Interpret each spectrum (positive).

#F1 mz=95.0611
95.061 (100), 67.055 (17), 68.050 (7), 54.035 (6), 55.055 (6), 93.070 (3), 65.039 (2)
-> Precursor loses HCN to 68.050. Fragments with one fitting formula: 65.039 C5H5+. Retention 16.1 min.

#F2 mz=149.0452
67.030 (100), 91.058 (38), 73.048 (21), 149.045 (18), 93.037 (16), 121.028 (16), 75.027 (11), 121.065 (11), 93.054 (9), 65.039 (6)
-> Not annotated. Retention 16.1 min.

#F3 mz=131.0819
85.077 (100, C4H9N2+ loss of CH2O2), 131.082 (60, precursor), 90.055 (30, C3H8NO2+ loss of C2H3N), 114.056 (24, C5H8NO2+ loss of NH3), 86.061 (18, C4H8NO+ loss of CH3NO), 113.072 (6, C5H9N2O+ loss of H2O), 73.029 (5, C3H5O2+ loss of C2H6N2), 72.045 (4, C3H6NO+ loss of C2H5NO), 58.053 (4)
-> [M+H]+ of C5H10N2O2; best candidate, uncertain: 2-(1-aminoethylideneamino)propanoic acid, CC(N)=NC(C)C(=O)O. Class: Carboxylic acids and derivatives. Confidence 0.51. Retention 16.1 min.
Possible structures for C5H10N2O2 [M+H]+ (probability): 2-(1-aminoethylideneamino)propanoic acid, CC(N)=NC(C)C(=O)O: 0.51; something else: 0.49

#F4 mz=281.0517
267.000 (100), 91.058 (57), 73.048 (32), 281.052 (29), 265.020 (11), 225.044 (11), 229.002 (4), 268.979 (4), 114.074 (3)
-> Reads as siloxane background ion. Confidence 0.95. Retention 16.2 min.

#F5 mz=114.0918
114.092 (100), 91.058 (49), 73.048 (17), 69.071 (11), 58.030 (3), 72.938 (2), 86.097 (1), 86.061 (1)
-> Composition C6H12NO+; not identified further. Retention 16.0 min.

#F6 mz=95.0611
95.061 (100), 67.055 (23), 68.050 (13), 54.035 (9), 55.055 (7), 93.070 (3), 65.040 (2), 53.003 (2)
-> Precursor loses HCN to 68.050. Retention 16.2 min.

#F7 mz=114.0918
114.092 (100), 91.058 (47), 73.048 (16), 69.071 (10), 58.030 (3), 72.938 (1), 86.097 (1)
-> Composition C6H12NO+; not identified further. Retention 16.1 min.

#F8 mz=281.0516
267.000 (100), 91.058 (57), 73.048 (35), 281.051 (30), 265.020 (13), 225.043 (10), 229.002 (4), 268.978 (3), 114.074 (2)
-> Reads as siloxane background ion. Confidence 0.95. Retention 16.0 min.

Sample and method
Organism or sample type: Escherichia coli
Acquired on: Q Exactive HF
Extract: 80% methanol
Genotype: wild type
Treatment: CutA protein flow injection
Title: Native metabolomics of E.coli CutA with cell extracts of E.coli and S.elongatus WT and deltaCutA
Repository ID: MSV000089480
